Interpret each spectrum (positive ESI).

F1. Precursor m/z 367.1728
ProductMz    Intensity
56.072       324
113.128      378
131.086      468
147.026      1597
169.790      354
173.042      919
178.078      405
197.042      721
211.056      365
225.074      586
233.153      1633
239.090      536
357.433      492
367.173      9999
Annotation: Candidate ion formulas, none certain: C17H28NaO7+, score 0.46. It comes off at 4.6 min.

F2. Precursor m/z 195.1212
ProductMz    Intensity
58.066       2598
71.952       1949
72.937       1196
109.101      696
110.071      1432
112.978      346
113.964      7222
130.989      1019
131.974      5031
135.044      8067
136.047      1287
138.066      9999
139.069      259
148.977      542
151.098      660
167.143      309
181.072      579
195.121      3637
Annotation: Best ion formula, uncertain: C11H16NO2+. The selected precursor is its M+1 isotope peak. It comes off at 4.8 min.

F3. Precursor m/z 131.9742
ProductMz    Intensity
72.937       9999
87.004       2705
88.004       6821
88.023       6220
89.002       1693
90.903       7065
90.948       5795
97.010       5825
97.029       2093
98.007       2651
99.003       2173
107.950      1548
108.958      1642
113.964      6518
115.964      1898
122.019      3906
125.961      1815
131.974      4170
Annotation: Reads as inorganic or metal-containing ion. It comes off at 5.0 min.

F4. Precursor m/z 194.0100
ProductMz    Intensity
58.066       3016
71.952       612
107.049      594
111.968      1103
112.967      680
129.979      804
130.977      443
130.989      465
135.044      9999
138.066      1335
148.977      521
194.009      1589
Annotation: No annotation. It comes off at 6.9 min.

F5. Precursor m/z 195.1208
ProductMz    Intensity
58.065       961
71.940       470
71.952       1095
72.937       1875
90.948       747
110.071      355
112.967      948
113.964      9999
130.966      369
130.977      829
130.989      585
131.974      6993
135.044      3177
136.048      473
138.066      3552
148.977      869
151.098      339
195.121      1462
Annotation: Best ion formula, uncertain: C11H16NO2+. The selected precursor is its M+1 isotope peak. It comes off at 7.1 min.

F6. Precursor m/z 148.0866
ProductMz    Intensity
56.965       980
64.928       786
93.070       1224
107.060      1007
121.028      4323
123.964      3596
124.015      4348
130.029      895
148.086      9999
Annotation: Best ion formula, uncertain: C8H10N3+. This spectrum alone may not be enough to confirm it. It comes off at 7.2 min.

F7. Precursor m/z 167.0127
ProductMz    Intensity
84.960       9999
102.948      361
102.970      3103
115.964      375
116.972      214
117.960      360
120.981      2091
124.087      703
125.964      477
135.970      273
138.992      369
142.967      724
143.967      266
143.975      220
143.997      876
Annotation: Reads as inorganic or metal-containing ion. It comes off at 7.2 min.

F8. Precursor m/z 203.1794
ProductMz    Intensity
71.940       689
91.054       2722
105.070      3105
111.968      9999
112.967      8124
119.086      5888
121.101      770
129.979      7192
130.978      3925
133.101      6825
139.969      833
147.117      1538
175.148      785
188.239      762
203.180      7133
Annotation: Best ion formula, uncertain: C15H23+. Some main peaks are unassigned, so the spectrum may be mixed. It comes off at 7.2 min.

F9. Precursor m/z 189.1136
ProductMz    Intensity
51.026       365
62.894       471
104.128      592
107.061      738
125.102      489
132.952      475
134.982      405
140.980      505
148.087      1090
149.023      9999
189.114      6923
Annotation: Composition C10H13N4+; not identified further. This scan alone may not settle the call. Some main peaks are unassigned, so the spectrum may be mixed. It comes off at 9.0 min.

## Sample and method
Acquired on: Q Exactive
Run type: standard
Method: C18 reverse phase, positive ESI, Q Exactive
Title: ONR Primary Bile acids
Tags: GNPS, Metabolomics, Bile acids
Repository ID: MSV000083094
